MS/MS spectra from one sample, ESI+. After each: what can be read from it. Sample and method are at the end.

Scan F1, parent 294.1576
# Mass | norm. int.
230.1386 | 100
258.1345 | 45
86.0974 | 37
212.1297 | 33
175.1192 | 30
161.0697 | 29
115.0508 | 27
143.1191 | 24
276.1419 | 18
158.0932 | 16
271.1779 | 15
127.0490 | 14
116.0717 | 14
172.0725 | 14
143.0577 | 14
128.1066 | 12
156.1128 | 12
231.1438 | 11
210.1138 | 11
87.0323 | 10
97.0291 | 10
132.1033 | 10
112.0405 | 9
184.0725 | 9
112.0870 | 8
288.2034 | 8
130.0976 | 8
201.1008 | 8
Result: Small ions: 158.0932 C6H12N3O2+, 143.1191 C7H15N2O+, 132.1033 C6H14NO2+, 130.0976 C5H12N3O+, 116.0717 C5H10NO2+, 115.0508 C4H7N2O2+, 112.0870 C5H10N3+, 86.0974 C5H12N+. Retention time: 0.4 min.

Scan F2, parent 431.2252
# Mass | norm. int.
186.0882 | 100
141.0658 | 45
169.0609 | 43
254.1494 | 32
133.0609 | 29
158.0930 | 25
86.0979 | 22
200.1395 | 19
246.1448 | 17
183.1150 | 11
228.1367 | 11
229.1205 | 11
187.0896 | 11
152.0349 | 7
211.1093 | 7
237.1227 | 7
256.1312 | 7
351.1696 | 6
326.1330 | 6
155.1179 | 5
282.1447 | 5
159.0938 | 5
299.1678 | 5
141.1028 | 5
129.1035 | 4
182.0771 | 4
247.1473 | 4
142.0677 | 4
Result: Small ions: 169.0609 C7H9N2O3+, 158.0930 C6H12N3O2+, 141.0658 C6H9N2O2+. Retention time: 0.4 min.

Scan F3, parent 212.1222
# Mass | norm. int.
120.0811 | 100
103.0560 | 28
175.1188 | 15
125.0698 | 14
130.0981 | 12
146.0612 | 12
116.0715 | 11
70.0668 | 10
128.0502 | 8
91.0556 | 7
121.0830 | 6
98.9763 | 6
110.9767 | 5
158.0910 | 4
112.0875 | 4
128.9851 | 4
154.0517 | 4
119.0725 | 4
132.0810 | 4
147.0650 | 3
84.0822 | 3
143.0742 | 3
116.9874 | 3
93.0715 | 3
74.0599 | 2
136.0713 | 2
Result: Small ions: 120.0811 C8H10N+. Retention time: 0.4 min.

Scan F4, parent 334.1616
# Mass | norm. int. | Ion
171.0768 | 100 | C7H11N2O3+ loss of C6H13NO4
187.1080 | 73 | C8H15N2O3+ loss of C5H9NO4
189.0873 | 71 | C7H13N2O4+ loss of C6H11NO3
129.0666 | 59 | C5H9N2O2+
158.0999 | 58 | 
152.0708 | 48 | C8H10NO2+ loss of C5H14N2O5
233.1144 | 43 | C9H17N2O5+ loss of C4H7NO2
203.1208 | 41 | 
118.0869 | 41 | C5H12NO2+
217.0820 | 26 | C8H13N2O5+ loss of C5H11NO2
198.0765 | 23 | C9H12NO4+ loss of C4H12N2O3
127.0873 | 22 | C6H11N2O+
153.0675 | 22 | C7H9N2O2+ loss of C6H15NO5
74.0615 | 22 | 
145.0605 | 22 | C5H9N2O3+ loss of C8H15NO4
173.0917 | 20 | 
145.0957 | 19 | 
104.0538 | 18 | 
126.0559 | 16 | C6H8NO2+
72.0825 | 14 | 
215.1035 | 14 | C9H15N2O4+ loss of C4H9NO3
144.0656 | 13 | C6H10NO3+ loss of C7H14N2O4
84.0457 | 12 | C4H6NO+
142.0864 | 11 | C7H12NO2+ loss of C6H12N2O5
128.0708 | 11 | C6H10NO2+
173.0567 | 10 | C6H9N2O4+ loss of C7H15NO3
88.0418 | 9 | 
199.0796 | 8 | 
Result: [M+H]+ of C13H23N3O7; a weak lead is Thr-Asp-Val, CC(C)C(NC(=O)C(CC(=O)O)NC(=O)C(N)C(C)O)C(=O)O or something close to it. Retention time: 0.5 min.
Possible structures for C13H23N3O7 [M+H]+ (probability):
- Thr-Asp-Val, CC(C)C(NC(=O)C(CC(=O)O)NC(=O)C(N)C(C)O)C(=O)O: 0.65
- other: 0.35

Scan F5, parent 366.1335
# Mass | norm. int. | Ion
171.0768 | 100 | C7H11N2O3+ loss of C6H13NO4S
150.0584 | 82 | C5H12NO2S+
203.0517 | 47 | C10H9N3S+•
189.0879 | 47 | C7H13N2O4+ loss of C6H11NO3S
129.0658 | 35 | C5H9N2O2+
133.0323 | 31 | C5H9O2S+
217.0827 | 27 | C8H13N2O5+ loss of C5H11NO2S
219.0808 | 26 | C8H15N2O3S+ loss of C5H9NO4
265.0854 | 24 | C9H17N2O5S+ loss of C4H7NO2
145.0620 | 24 | C5H9N2O3+
153.0645 | 22 | 
74.0624 | 19 | 
281.1494 | 18 | 
230.1376 | 16 | 
205.0666 | 15 | 
104.0535 | 14 | C4H10NS+
145.0960 | 12 | 
159.0581 | 12 | 
182.0450 | 12 | C8H8NO4+ loss of C5H16N2O3S
144.0663 | 12 | C6H10NO3+
127.0501 | 10 | C5H7N2O2+
164.1060 | 10 | 
126.0564 | 10 | C6H8NO2+
157.0598 | 9 | 
130.0684 | 8 | 
101.0713 | 8 | C4H9N2O+
185.0406 | 8 | C3H9N2O7+ loss of C10H15NS
172.0820 | 8 | 
Result: [M+H]+ of C13H23N3O7S; a weak lead is Thr-Asp-Met, CSCCC(NC(=O)C(CC(=O)O)NC(=O)C(N)C(C)O)C(=O)O or something close to it. Retention time: 0.5 min.
Possible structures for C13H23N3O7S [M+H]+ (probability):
- Thr-Asp-Met, CSCCC(NC(=O)C(CC(=O)O)NC(=O)C(N)C(C)O)C(=O)O: 0.69
- other: 0.31

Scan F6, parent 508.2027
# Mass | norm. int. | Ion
166.0869 | 100 | C9H12NO2+
120.0816 | 90 | C8H10N+
167.0900 | 12 | 
121.0848 | 8 | 
149.0600 | 8 | C9H9O2+
131.0503 | 3 | 
Result: Tentative composition C21H34NO13+. This ion alone may not settle the call. Retention time: 0.5 min.

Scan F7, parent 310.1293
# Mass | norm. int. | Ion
121.0296 | 100 | C7H5O2+ loss of C8H15NO4
132.0809 | 17 | C9H10N+ loss of C6H10O6
264.1238 | 14 | C14H18NO4+ loss of CH2O2
120.0803 | 11 | 
139.0405 | 11 | C7H7O3+ loss of C8H13NO3
136.0769 | 7 | C8H10NO+ loss of C7H10O5
86.0977 | 6 | C5H12N+
156.0805 | 6 | C11H10N+ loss of C4H10O6
292.1204 | 6 | C15H18NO5+ loss of H2O
165.0571 | 4 | 
149.0217 | 4 | 
175.1196 | 4 | 
213.1229 | 4 | 
161.0679 | 4 | 
105.0710 | 4 | 
91.0592 | 3 | 
110.0744 | 3 | 
130.0952 | 3 | 
244.0964 | 3 | 
95.0540 | 3 | 
246.1096 | 3 | 
202.0902 | 3 | 
Result: Likely formula C15H19NO6 ([M+H]+, ion C15H20NO6+). Retention time: 0.6 min.

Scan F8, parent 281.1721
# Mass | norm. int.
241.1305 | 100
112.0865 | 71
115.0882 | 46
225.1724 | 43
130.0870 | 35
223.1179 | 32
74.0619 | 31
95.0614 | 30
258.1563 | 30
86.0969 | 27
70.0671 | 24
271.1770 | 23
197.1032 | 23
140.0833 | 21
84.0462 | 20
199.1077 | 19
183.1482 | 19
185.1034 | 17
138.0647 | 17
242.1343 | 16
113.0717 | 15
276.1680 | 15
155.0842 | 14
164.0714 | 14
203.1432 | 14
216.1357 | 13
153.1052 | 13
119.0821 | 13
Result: Small ions: 130.0870 C6H12NO2+, 119.0821 C4H11N2O2+, 86.0969 C5H12N+. Retention time: 0.6 min.

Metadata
Source given for the study: food metagenome
Mass spectrometer: maXis
Preparation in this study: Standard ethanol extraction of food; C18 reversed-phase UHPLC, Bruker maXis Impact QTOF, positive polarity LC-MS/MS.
Sample: material: Sweet_potato_baked_peel_eaten_fat_added_in_cooking; extract: ethanol; method: C18 UHPLC, positive mode, maXis Impact
Project: GFOP - Food - plate26 fruit/veg mixed
Tags: GFOP, food, fruit, mixed foods
